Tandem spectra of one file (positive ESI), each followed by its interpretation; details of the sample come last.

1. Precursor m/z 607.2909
607.293 999 C36H39N4O5+ (precursor)
547.268 455 C34H35N4O3+ (loss of C2H4O2)
548.273 206
605.434 61
505.230 56
460.218 46
520.241 42
461.234 38 C30H29N4O+
109.104 33
159.115 32
Call: Ion formula probably C36H39N4O5+. tR 8.2 min.

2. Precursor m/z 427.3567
427.357 999 C29H47O2+ (precursor)
409.346 184 C29H45O+ (loss of H2O)
175.113 67
271.207 62 C19H27O+
253.194 52 C19H25+
159.117 52 C12H15+
157.102 51 C12H13+
147.117 48
107.086 44 C8H11+
391.336 43 C29H43+ (loss of 2 H2O)
Call: C29H47O2+; most likely C29H46O2 as [M+H]+. No structure assigned. tR 8.5 min.

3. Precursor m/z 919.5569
591.259 999 C35H35N4O5+
592.261 580
609.270 453 C35H37N4O6+
919.555 316 C55H75N4O8+ (precursor)
593.271 249 C32H39N3O8+•
675.319 237 C40H43N4O6+
901.547 166 C55H73N4O7+ (loss of H2O)
610.277 155 C37H40NO7+
608.260 128 C35H36N4O6+•
917.542 118
Call: Ion formula probably C55H75N4O8+. tR 9.1 min.

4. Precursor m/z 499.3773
439.355 999 C30H47O2+ (loss of C2H4O2)
461.342 331
479.348 317
421.347 272 C30H45O+ (loss of C2H6O3)
440.356 234
135.114 133
275.201 123 C18H27O2+
189.165 121
435.324 120 C30H43O2+ (loss of C2H8O2)
497.357 118
Call: Ion formula probably C32H51O4+. Class: Prenol lipids. tR 8.3 min.

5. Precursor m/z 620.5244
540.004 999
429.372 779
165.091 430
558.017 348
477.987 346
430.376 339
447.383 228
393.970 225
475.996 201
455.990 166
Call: Ion formula probably C38H70NO5+. Some main peaks are unassigned, so the spectrum may be mixed. tR 8.9 min.

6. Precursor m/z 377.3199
252.187 999 C19H24+•
253.193 516
183.116 450 C14H15+
251.178 447
157.101 417 C12H13+
237.162 398 C18H21+
197.132 345 C15H17+
225.163 341 C17H21+
377.319 306 C28H41+ (precursor)
211.147 292 C16H19+
Call: Ion formula probably C28H41+. tR 9.0 min.
Chance of each structure: CC(C)C(C)C=CC(C)C1CC=C2C3=C(CCC21C)C1(C)CCC(O)CC1=CC3 as [M+H-H2O]+ (8%); CC(C)C(C)C=CC(C)C1CCC2C3=CC=C4C=CCCC4(C)C3=CCC21C as [M+H]+ (7%); none of these (85%)

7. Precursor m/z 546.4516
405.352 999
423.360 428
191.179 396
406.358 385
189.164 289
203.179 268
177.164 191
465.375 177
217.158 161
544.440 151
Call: C34H60NO4+; most likely C34H56O4 as [M+NH4]+. No structure assigned. tR 8.7 min.

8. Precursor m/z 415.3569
415.357 999 C28H47O2+ (precursor)
397.346 318 C28H45O+ (loss of H2O)
175.112 287 C12H15O+
159.116 201 C12H15+
95.086 196 C7H11+
109.102 192 C8H13+
379.336 162 C28H43+ (loss of 2 H2O)
121.101 159
135.117 143
147.116 127
Call: C28H47O2+; most likely C28H46O2 as [M+H]+. No structure assigned. Class: Steroids and steroid derivatives. tR 8.4 min.
Chance of each structure for C28H46O2 [M+H]+: CC(C)C(C)CCC(C)C1CCC2C3C(C=O)=C4CC(O)CCC4(C)C3CCC12C (17%); 7-Ketocampesterol, CC(C)C(C)CCC(C)C1CCC2C3C(=O)C=C4CC(O)CCC4(C)C3CCC12C (12%); CCC(CCCC1CCC2C3C(=O)C=C4CC(O)CCC4(C)C3CCC12C)C(C)C (3%); none of these (68%)

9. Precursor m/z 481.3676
201.127 999 C14H17O+
219.138 803 C14H19O2+
353.284 321 C25H37O+
189.127 268 C13H17O+
215.143 239 C15H19O+
135.080 219 C9H11O+
257.191 213 C18H25O+
187.112 169 C13H15O+
202.132 140
421.345 138 C30H45O+ (loss of C2H4O2)
Call: Ion formula probably C32H49O3+. tR 8.5 min.

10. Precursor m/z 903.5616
625.265 999 C35H37N4O7+
903.562 615 C55H75N4O7+ (precursor)
538.256 369
565.243 349 C33H33N4O5+
626.268 345
537.250 224 C32H33N4O4+
885.550 185 C55H73N4O6+ (loss of H2O)
607.254 169 C35H35N4O6+
539.259 148
581.274 146 C34H37N4O5+
Call: [M+H]+ of C55H74N4O7; a weak lead is C=Cc1c(C)c2cc3nc(c4c5nc(cc6[nH]c(cc1[nH]2)c(C)c6CC)C(C)=C5C(=O)OC4(O)C(=O)OC)C(CCC(=O)OCC=C(C)CCCC(C)CCCC(C)CCCC(C)C)C3C or something close to it. This scan alone may not settle the call. tR 8.4 min.
Chance of each structure for C55H74N4O7 [M+H]+: C=Cc1c(C)c2cc3nc(c4c5nc(cc6[nH]c(cc1[nH]2)c(C)c6CC)C(C)=C5C(=O)OC4(O)C(=O)OC)C(CCC(=O)OCC=C(C)CCCC(C)CCCC(C)CCCC(C)C)C3C (57%); none of these (43%)

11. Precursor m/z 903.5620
593.275 999 C35H37N4O5+
533.254 622
594.276 394
903.562 380 C55H75N4O7+ (precursor)
592.268 377 C37H38NO6+
885.551 301 C55H73N4O6+ (loss of H2O)
534.259 193
886.550 157
595.281 70
535.263 46
Call: Ion formula probably C55H75N4O7+. tR 9.2 min.

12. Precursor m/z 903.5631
625.264 999 C35H37N4O7+
903.563 679 C55H75N4O7+ (precursor)
538.256 399
626.268 368
565.243 341 C33H33N4O5+
537.250 281 C32H33N4O4+
885.549 192 C55H73N4O6+ (loss of H2O)
607.253 171 C35H35N4O6+
539.259 153
566.247 122
Call: C55H75N4O7+; most likely C55H74N4O7 as [M+H]+. No structure assigned. This scan alone may not settle the call. tR 8.2 min.

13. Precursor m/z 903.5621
625.264 999 C35H37N4O7+
903.562 678 C55H75N4O7+ (precursor)
538.254 397 C29H36N3O7+
626.267 350
565.244 327 C33H33N4O5+
537.249 257 C32H33N4O4+
607.253 196 C35H35N4O6+
885.551 175 C55H73N4O6+ (loss of H2O)
566.247 160
581.274 132 C34H37N4O5+
Call: [M+H]+ of C55H74N4O7; a weak lead is C=Cc1c(C)c2cc3nc(c4c5nc(cc6[nH]c(cc1[nH]2)c(C)c6CC)C(C)=C5C(=O)OC4(O)C(=O)OC)C(CCC(=O)OCC=C(C)CCCC(C)CCCC(C)CCCC(C)C)C3C or something close to it. This scan alone may not settle the call. tR 8.4 min.
Chance of each structure for C55H74N4O7 [M+H]+: C=Cc1c(C)c2cc3nc(c4c5nc(cc6[nH]c(cc1[nH]2)c(C)c6CC)C(C)=C5C(=O)OC4(O)C(=O)OC)C(CCC(=O)OCC=C(C)CCCC(C)CCCC(C)CCCC(C)C)C3C (57%); none of these (43%)

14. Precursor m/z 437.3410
437.341 999 C30H45O2+ (precursor)
213.126 330 C15H17O+
419.329 280 C30H43O+ (loss of H2O)
191.145 230
173.132 183 C13H17+
185.134 177
189.162 175
187.147 159 C14H19+
161.131 145 C12H17+
147.118 135
Call: C30H45O2+; most likely C30H44O2 as [M+H]+. No structure assigned. Class: Prenol lipids. tR 8.3 min.

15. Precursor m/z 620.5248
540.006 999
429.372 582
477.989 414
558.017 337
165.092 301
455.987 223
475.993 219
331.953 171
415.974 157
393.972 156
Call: Ion formula probably C38H70NO5+. Some main peaks are unassigned, so the spectrum may be mixed. tR 8.9 min.

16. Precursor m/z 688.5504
181.122 999 C11H17O2+
301.179 204 C19H25O3+
182.125 110
163.112 76 C11H15O+
111.045 66 C6H7O2+
319.191 63 C19H27O4+
183.137 51 C11H19O2+
403.358 43 C27H47O2+
135.117 42
302.180 37
Call: Ion formula probably C42H74NO6+. This scan alone may not settle the call. tR 9.2 min.

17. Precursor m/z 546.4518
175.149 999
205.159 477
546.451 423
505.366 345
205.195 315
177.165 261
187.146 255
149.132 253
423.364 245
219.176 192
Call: Ion formula C34H60NO4+; adduct and structure open. This scan alone may not settle the call. tR 8.6 min.

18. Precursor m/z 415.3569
109.101 999 C8H13+
205.196 669 C15H25+
191.180 571 C14H23+
121.102 507
95.086 455 C7H11+
415.358 359 C28H47O2+ (precursor)
163.148 356 C12H19+
177.164 345 C13H21+
123.117 343 C9H15+
107.087 336
Call: C28H47O2+; most likely C28H46O2 as [M+H]+. No structure assigned. tR 8.7 min.

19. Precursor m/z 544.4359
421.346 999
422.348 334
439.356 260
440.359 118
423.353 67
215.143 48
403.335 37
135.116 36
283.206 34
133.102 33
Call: C34H58NO4+; most likely C34H54O4 as [M+NH4]+. No structure assigned. Some main peaks are unassigned, so the spectrum may be mixed. tR 8.3 min.

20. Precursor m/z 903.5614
625.265 999 C35H37N4O7+
903.563 685 C55H75N4O7+ (precursor)
538.256 406
626.269 356
565.243 343 C33H33N4O5+
537.249 249 C32H33N4O4+
439.356 222 C30H47O2+
885.551 191 C55H73N4O6+ (loss of H2O)
607.253 177 C35H35N4O6+
566.248 138
Call: C55H75N4O7+; most likely C55H74N4O7 as [M+H]+. No structure assigned. This scan alone may not settle the call. tR 8.3 min.

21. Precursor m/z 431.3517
167.071 999 C9H11O3+
151.076 392
207.102 315 C12H15O3+
193.086 314 C11H13O3+
165.092 262
165.055 246 C9H9O3+
189.091 157 C12H13O2+
177.091 156 C11H13O2+
221.117 135 C13H17O3+
175.076 134 C11H11O2+
Call: C28H47O3+; most likely C28H46O3 as [M+H]+. No structure assigned. tR 9.2 min.
Chance of each structure for C28H46O3 [M+H]+: CC1=C(C)C2=C(CCC(C)(CCCC(C)CCCC(C)CCCC(C)C)O2)C(=O)C1=O (11%); CC(=CCC1=C(O)C(C)=C(C)C(=O)C1=O)CCCC(C)CCCC(C)CCCC(C)C (6%); Cc1c(O)cc2c(c1C)OC(C)(CCCC(C)CCCC(C)CCCC(C)C)CC2=O (5%); Cc1c(O)cc2c(c1C=O)OC(C)(CCCC(C)CCCC(C)CCCC(C)C)CC2 (3%); none of these (75%)

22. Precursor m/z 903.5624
625.265 999 C35H37N4O7+
903.561 600 C55H75N4O7+ (precursor)
538.256 396
626.268 379
565.243 350 C33H33N4O5+
537.249 214 C32H33N4O4+
607.252 199 C35H35N4O6+
885.550 195 C55H73N4O6+ (loss of H2O)
503.243 151
566.247 145
Call: [M+H]+ of C55H74N4O7; a weak lead is C=Cc1c(C)c2cc3nc(c4c5nc(cc6[nH]c(cc1[nH]2)c(C)c6CC)C(C)=C5C(=O)OC4(O)C(=O)OC)C(CCC(=O)OCC=C(C)CCCC(C)CCCC(C)CCCC(C)C)C3C or something close to it. This scan alone may not settle the call. tR 8.4 min.
Chance of each structure for C55H74N4O7 [M+H]+: C=Cc1c(C)c2cc3nc(c4c5nc(cc6[nH]c(cc1[nH]2)c(C)c6CC)C(C)=C5C(=O)OC4(O)C(=O)OC)C(CCC(=O)OCC=C(C)CCCC(C)CCCC(C)CCCC(C)C)C3C (57%); none of these (43%)

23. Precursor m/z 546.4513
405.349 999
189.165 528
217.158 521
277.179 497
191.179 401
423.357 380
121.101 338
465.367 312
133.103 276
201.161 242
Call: Ion formula C34H60NO4+; adduct and structure open. Some main peaks are unassigned, so the spectrum may be mixed. tR 8.7 min.

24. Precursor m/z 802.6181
721.540 999 C46H73O6+ (loss of C2H11NO2)
277.180 878 C17H25O3+
279.196 631 C17H27O3+
703.529 561 C46H71O5+ (loss of C2H13NO3)
722.547 506 C46H74O6+•
415.249 465 C25H35O5+
425.340 431 C29H45O2+
399.255 325 C28H33NO+•
249.183 303
397.236 260 C25H33O4+
Call: Ion formula probably C48H84NO8+. tR 9.0 min.

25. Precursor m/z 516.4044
205.195 999 C15H25+
109.102 649 C8H13+
149.133 456 C11H17+
215.142 413
121.101 410
203.177 398
199.149 370
147.119 348
421.341 331
173.133 324 C13H17+
Call: Ion formula probably C32H54NO4+. This scan alone may not settle the call. tR 8.7 min.
Chance of each structure for C32H50O4 [M+NH4]+: CC(=O)OC1CCC2(C)C(CCC3(C)C2CC=C2C4CC(C)(C)CCC4(C)CCC23C)C1(C)C(=O)O (7%); CC(=O)OC1CCC2(C)C(CCC3(C)C2CC=C2C4CC(C)(C)CCC4(C)CCC23C(=O)O)C1(C)C (3%); CCOC(=O)C12CCC(C)(C)CC1C1=CCC3C4(C)CCC(=O)C(C)(CO)C4CCC3(C)C1(C)CC2 (3%); none of these (87%)

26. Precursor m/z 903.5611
593.274 999 C35H37N4O5+
533.254 539
903.564 432 C55H75N4O7+ (precursor)
594.277 346
592.267 344 C37H38NO6+
885.554 288 C55H73N4O6+ (loss of H2O)
534.257 195
886.552 191
595.284 74
887.561 55
Call: Ion formula probably C55H75N4O7+. tR 9.2 min.

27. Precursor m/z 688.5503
181.122 999 C11H17O2+
301.179 508 C19H25O3+
319.190 126 C19H27O4+
183.138 125 C11H19O2+
163.112 105 C11H15O+
182.125 101
111.044 93 C6H7O2+
302.184 91
273.185 70 C18H25O2+
231.101 64 C14H15O3+
Call: Ion formula probably C42H74NO6+. This scan alone may not settle the call. tR 9.3 min.

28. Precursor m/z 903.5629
625.264 999 C35H37N4O7+
903.562 679 C55H75N4O7+ (precursor)
538.257 440
565.243 405 C33H33N4O5+
626.266 389
537.250 275 C32H33N4O4+
607.253 221 C35H35N4O6+
566.249 177
885.552 145 C55H73N4O6+ (loss of H2O)
503.245 139
Call: C55H75N4O7+; most likely C55H74N4O7 as [M+H]+. No structure assigned. This scan alone may not settle the call. tR 8.2 min.

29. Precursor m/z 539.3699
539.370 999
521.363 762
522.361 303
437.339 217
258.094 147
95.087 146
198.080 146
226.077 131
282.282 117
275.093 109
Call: Ion formula probably C32H52NaO5+. tR 8.7 min.

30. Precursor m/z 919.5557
591.260 999 C35H35N4O5+
592.263 415
919.558 345 C55H75N4O8+ (precursor)
593.275 313 C35H37N4O5+
609.267 313 C35H37N4O6+
901.545 216 C55H73N4O7+ (loss of H2O)
675.316 153 C40H43N4O6+
610.271 129
594.279 119
520.244 101 C29H34N3O6+
Call: Ion formula probably C55H75N4O8+. tR 9.0 min.

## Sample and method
Species: Atta texana
Mass spectrometer: maXis
Study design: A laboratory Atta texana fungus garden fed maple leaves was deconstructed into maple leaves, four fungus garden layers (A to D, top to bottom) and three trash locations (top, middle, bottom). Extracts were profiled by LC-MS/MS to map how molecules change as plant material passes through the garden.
This injection: setting: fungus garden layer D; extract: dichloromethane-methanol (2:1); material: fungus garden; method: C18 reversed phase LC, maXis Q-TOF, ESI positive
Title: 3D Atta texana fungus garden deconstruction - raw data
Keywords: Atta texana, Fungus-growing Atta texana
